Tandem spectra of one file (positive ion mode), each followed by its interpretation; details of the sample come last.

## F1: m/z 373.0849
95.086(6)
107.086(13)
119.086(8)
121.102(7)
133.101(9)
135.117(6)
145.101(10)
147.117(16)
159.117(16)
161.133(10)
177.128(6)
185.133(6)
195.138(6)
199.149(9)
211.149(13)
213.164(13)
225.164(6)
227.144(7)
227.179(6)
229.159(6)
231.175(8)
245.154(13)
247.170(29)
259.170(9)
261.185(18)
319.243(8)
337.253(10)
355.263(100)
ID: Low-mass fragments fit 161.133 C12H17+, 159.117 C12H15+, 147.117 C11H15+, 145.101 C11H13+, 135.117 C10H15+, 133.101 C10H13+, 121.102 C9H13+, 119.086 C9H11+, 107.086 C8H11+, 95.086 C7H11+. No confident formula. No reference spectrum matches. Retention time: 923 s.

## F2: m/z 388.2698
81.071(9) "C6H9+"
95.050(13) "C6H7O+"
95.086(11) "C7H11+"
97.065(9) "C6H9O+"
107.086(10) "C8H11+"
109.065(100) "C7H9O+"
109.101(10) "C8H13+"
121.102(9) "C9H13+"
123.081(16) "C8H11O+"
123.117(9) "C9H15+"
125.097(9) "C8H13O+"
127.076(30) "C7H11O2+"
133.102(9) "C10H13+"
135.117(9) "C10H15+"
137.097(8) "C9H13O+"
147.117(9) "C11H15+"
149.133(14) "C11H17+"
159.117(11) "C12H15+"
165.092(13) "C10H13O2+"
203.143(9) "C14H19O+ (C6H19NO5 lost)"
221.154(60)
239.164(48) "C14H23O3+ (C6H15NO3 lost)"
299.202(11) "C20H27O2+ (H11NO4 lost)"
317.211(34) "C20H29O3+ (H9NO3 lost)"
335.233(23)
353.249(38)
370.246(20)
371.259(22)
ID: Ion formula probably C20H38NO6+. (p = 0.63). Retention time: 923 s.

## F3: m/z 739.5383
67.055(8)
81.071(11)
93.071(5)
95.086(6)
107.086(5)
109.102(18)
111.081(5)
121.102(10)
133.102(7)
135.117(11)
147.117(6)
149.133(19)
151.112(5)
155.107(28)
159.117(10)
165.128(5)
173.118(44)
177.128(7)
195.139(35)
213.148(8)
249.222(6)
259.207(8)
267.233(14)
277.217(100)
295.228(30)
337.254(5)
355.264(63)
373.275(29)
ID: Ranked ion formulas (unconfirmed): C42H75O10+ 0.55; C41H76N2O7P+ 0.18. The first would be C42H74O10 as [M+H]+. Assuming C42H75O10+: peaks explained: 373.275 C24H37O3+, 355.264 C24H35O2+, 337.254 C24H33O+, 295.228 C18H31O3+, 277.217 C18H29O2+, 267.233 C17H31O2+, 259.207 C18H27O+, 249.222 C17H29O+, 195.139 C12H19O2+, 177.128 C12H17O+, 173.118 C9H17O3+, 165.128 C11H17O+, 159.117 C12H15+, 155.107 C9H15O2+, 151.112 C10H15O+, 149.133 C11H17+, 147.117 C11H15+, 135.117 C10H15+, 133.102 C10H13+, 121.102 C9H13+, 111.081 C7H11O+, 109.102 C8H13+, 107.086 C8H11+, 95.086 C7H11+, 93.071 C7H9+, 81.071 C6H9+, 67.055 C5H7+. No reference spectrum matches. Retention time: 924 s.

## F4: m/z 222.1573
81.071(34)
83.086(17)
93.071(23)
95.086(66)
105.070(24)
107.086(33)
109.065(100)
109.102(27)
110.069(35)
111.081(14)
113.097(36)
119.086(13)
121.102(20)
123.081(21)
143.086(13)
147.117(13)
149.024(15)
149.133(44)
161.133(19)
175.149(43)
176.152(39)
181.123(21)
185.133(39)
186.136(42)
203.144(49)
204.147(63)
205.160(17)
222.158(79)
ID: Ion formula C14H21O2+; adduct and structure open. What was isolated is the M+1 isotope of that ion. (p = 0.97). Retention time: 924 s.

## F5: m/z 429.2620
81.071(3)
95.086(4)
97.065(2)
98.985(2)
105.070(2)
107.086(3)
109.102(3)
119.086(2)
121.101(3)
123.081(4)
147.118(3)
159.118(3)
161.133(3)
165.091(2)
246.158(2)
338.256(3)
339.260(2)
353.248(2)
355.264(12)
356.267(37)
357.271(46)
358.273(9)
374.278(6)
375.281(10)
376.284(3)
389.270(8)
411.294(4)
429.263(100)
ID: Ion C24H38NaO5+, likely [M+Na]+ of C24H38O5; structure open. Retention time: 925 s.

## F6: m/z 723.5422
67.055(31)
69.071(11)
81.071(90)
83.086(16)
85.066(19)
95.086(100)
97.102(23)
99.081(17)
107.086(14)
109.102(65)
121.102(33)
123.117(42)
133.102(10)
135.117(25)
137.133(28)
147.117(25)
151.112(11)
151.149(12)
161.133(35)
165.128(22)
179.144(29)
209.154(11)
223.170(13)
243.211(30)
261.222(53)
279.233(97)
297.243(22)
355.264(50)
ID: Ranked ion formulas (unconfirmed): C42H75O9+ 0.84. The first would be C42H74O9 as [M+H]+. Assuming C42H75O9+: main product ions: 355.264 C24H35O2+, 297.243 C18H33O3+, 279.233 C18H31O2+, 261.222 C18H29O+, 243.211 C18H27+, 223.170 C14H23O2+, 209.154 C13H21O2+, 179.144 C12H19O+, 165.128 C11H17O+, 161.133 C12H17+, 151.149 C11H19+, 151.112 C10H15O+, 147.117 C11H15+, 137.133 C10H17+, 135.117 C10H15+, 133.102 C10H13+, 123.117 C9H15+, 121.102 C9H13+, 109.102 C8H13+, 107.086 C8H11+, 99.081 C6H11O+, 97.102 C7H13+, 95.086 C7H11+, 85.066 C5H9O+, 83.086 C6H11+, 81.071 C6H9+, 69.071 C5H9+, 67.055 C5H7+. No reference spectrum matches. Retention time: 926 s.

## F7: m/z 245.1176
55.055(8) "C4H7+ (C11H10O3 lost)"
57.071(8) "C4H9+ (C11H8O3 lost)"
67.055(11) "C5H7+ (C10H10O3 lost)"
69.071(12) "C5H9+ (C10H8O3 lost)"
81.071(31) "C6H9+ (C9H8O3 lost)"
83.086(27) "C6H11+ (C9H6O3 lost)"
93.071(14) "C7H9+ (C8H8O3 lost)"
95.086(27) "C7H11+ (C8H6O3 lost)"
97.065(12) "C6H9O+ (C9H8O2 lost)"
97.102(19) "C7H13+ (C8H4O3 lost)"
107.086(26) "C8H11+ (C7H6O3 lost)"
109.102(11) "C8H13+ (C7H4O3 lost)"
111.081(14) "C7H11O+ (C8H6O2 lost)"
115.039(10) "C5H7O3+ (C10H10 lost)"
121.102(17) "C9H13+ (C6H4O3 lost)"
125.097(13) "C8H13O+ (C7H4O2 lost)"
131.086(13) "C10H11+ (C5H6O3 lost)"
145.102(8) "C11H13+ (C4H4O3 lost)"
149.024(12) "C8H5O3+ (C7H12 lost)"
163.149(66)
173.133(24) "C13H17+ (C2O3 lost)"
181.159(27)
185.097(24) "C13H13O+ (C2H4O2 lost)"
185.133(11)
191.144(8)
209.154(8)
227.108(12) "C15H15O2+ (H2O lost)"
245.118(100) "C15H17O3+ (precursor)"
ID: Ion formula probably C15H17O3+. (p = 0.81). Retention time: 927 s.

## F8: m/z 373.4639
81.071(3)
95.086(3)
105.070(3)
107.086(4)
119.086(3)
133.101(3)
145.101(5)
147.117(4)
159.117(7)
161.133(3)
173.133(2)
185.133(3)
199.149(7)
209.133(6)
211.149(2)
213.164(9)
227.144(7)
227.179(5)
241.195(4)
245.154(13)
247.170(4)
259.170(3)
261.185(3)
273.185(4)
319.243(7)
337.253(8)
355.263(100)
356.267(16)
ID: Low-mass fragments fit 159.117 C12H15+, 145.101 C11H13+. No confident formula. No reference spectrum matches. Retention time: 927 s.

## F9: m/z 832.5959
159.117(1)
213.164(1)
227.144(1)
245.154(3)
259.170(1)
319.243(3)
335.238(7) "C24H31O+"
337.253(6) "C24H33O+"
353.248(31) "C24H33O2+"
354.251(3)
355.263(99) "C24H35O2+"
356.267(6)
371.258(100) "C24H35O3+"
372.262(8)
373.274(59)
374.277(3)
389.269(13) "C24H37O4+"
390.273(5)
391.281(3)
405.265(2)
406.269(2)
424.307(22) "C24H42NO5+"
425.309(2)
426.322(2)
ID: Ion formula probably C48H82NO10+. (p = 0.57). Retention time: 928 s.

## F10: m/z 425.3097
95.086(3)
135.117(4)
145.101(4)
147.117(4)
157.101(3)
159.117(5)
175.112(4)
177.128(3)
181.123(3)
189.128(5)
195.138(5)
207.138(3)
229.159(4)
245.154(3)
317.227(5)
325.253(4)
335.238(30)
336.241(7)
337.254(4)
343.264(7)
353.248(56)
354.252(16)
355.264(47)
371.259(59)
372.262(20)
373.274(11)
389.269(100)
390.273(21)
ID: Tentatively CC(CCC(=O)O)C1CCC2C3C(=O)C(O)C4CC(O)CCC4(C)C3CCC12C or a related isomer (C24H38O5, [M+NH4]+). Class: Steroids and steroid derivatives. What was isolated is the M+1 isotope of that ion. (p = 0.69). Retention time: 929 s.

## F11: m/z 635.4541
57.034(4)
81.070(2)
93.071(3)
95.086(3)
107.086(4) "C8H11+"
109.102(4)
111.081(4) "C7H11O+"
119.086(3)
121.102(3)
133.102(5) "C10H13+"
135.117(12) "C10H15+"
137.096(6) "C9H13O+"
153.128(3)
159.117(2)
163.149(8) "C12H19+"
173.133(8) "C13H17+"
191.143(53) "C13H19O+"
209.154(100) "C13H21O2+"
210.157(2)
213.164(3)
227.144(2)
227.163(8)
245.154(4) "C16H21O2+"
319.243(4)
337.254(4) "C24H33O+"
355.264(61) "C24H35O2+"
356.269(2)
373.274(6) "C24H37O3+"
ID: Ion formula probably C37H63O8+. (p = 0.81). Retention time: 929 s.

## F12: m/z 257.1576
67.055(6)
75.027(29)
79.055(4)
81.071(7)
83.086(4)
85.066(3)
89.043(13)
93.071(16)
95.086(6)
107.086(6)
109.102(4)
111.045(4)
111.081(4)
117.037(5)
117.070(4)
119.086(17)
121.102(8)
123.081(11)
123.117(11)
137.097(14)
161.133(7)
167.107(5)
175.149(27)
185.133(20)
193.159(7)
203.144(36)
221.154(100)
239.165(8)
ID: Ranked ion formulas (unconfirmed): C14H25O2S+ 0.87. Assuming C14H25O2S+: assigned ions: 221.154 C14H21O2+, 203.144 C14H19O+, 193.159 C13H21O+, 185.133 C14H17+, 175.149 C13H19+, 167.107 C10H15O2+, 161.133 C12H17+, 137.097 C9H13O+, 123.117 C9H15+, 123.081 C8H11O+, 121.102 C9H13+, 119.086 C9H11+, 117.037 C5H9OS+, 111.081 C7H11O+, 111.045 C6H7O2+, 109.102 C8H13+, 107.086 C8H11+, 95.086 C7H11+, 93.071 C7H9+, 89.043 C4H9S+, 81.071 C6H9+, 75.027 C3H7S+, 67.055 C5H7+. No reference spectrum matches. Retention time: 936 s.

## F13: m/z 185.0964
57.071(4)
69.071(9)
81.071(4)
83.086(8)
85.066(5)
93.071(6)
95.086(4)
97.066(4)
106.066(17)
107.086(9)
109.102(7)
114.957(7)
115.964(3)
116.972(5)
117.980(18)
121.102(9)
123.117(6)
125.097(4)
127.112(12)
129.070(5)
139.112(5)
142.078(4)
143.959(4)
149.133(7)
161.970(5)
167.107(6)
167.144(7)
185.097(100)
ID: Ion formula C13H13O+; adduct and structure open. This ion alone may not settle the call. Retention time: 940 s.

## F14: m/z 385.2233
81.071(56) "C6H9+"
85.065(32) "C5H9O+"
93.071(42) "C7H9+"
95.086(84) "C7H11+"
97.066(42) "C6H9O+"
99.045(33) "C5H7O2+"
107.086(60) "C8H11+"
109.102(55) "C8H13+"
113.060(33) "C6H9O2+"
119.086(46) "C9H11+"
121.102(48) "C9H13+"
123.081(100) "C8H11O+"
123.118(33) "C9H15+"
133.102(58) "C10H13+"
135.117(63) "C10H15+"
137.097(53) "C9H13O+"
141.091(37) "C8H13O2+"
151.076(35) "C9H11O2+"
151.112(87) "C10H15O+"
163.112(34) "C11H15O+"
169.087(70) "C9H13O3+"
179.107(67) "C11H15O2+"
203.144(69) "C14H19O+ (C6H14O6 lost)"
221.154(78) "C14H21O2+ (C6H12O5 lost)"
245.154(33)
263.165(47) "C16H23O3+ (C4H10O4 lost)"
265.181(39) "C16H25O3+ (C4H8O4 lost)"
303.197(40) "C19H27O3+ (CH6O4 lost)"
ID: Ion C20H33O7+, likely [M+H]+ of C20H32O7; structure open. (p = 0.78). Retention time: 940 s.

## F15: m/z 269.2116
81.071(51) "C6H9+ (C10H20O3 lost)"
85.066(23) "C5H9O+ (C11H20O2 lost)"
93.071(33) "C7H9+ (C9H20O3 lost)"
95.050(28) "C6H7O+ (C10H22O2 lost)"
95.086(90) "C7H11+ (C9H18O3 lost)"
97.066(28) "C6H9O+ (C10H20O2 lost)"
99.081(30) "C6H11O+ (C10H18O2 lost)"
107.086(62) "C8H11+ (C8H18O3 lost)"
109.102(74) "C8H13+ (C8H16O3 lost)"
119.086(26) "C9H11+ (C7H18O3 lost)"
121.102(37) "C9H13+ (C7H16O3 lost)"
123.081(32) "C8H11O+ (C8H18O2 lost)"
123.117(31) "C9H15+ (C7H14O3 lost)"
133.102(24) "C10H13+ (C6H16O3 lost)"
135.081(27) "C9H11O+ (C7H18O2 lost)"
135.117(26) "C10H15+ (C6H14O3 lost)"
145.102(24) "C11H13+ (C5H16O3 lost)"
147.117(22) "C11H15+ (C5H14O3 lost)"
149.133(22) "C11H17+ (C5H12O3 lost)"
151.112(39) "C10H15O+ (C6H14O2 lost)"
177.092(54)
187.149(67) "C14H19+ (C2H10O3 lost)"
191.144(25) "C13H19O+ (C3H10O2 lost)"
205.159(88) "C14H21O+ (C2H8O2 lost)"
215.144(70)
223.170(54) "C14H23O2+ (C2H6O lost)"
233.154(100)
251.201(36) "C16H27O2+ (H2O lost)"
ID: Ion formula C16H29O3+; adduct and structure open. (p = 0.95). Retention time: 940 s.

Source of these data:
Source given for the study: C57BL/6
Mass spectrometer: Q-Exactive
Study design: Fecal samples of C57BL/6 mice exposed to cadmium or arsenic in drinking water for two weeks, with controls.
Method: nanoLC Q-Exactive positive DDA
Title: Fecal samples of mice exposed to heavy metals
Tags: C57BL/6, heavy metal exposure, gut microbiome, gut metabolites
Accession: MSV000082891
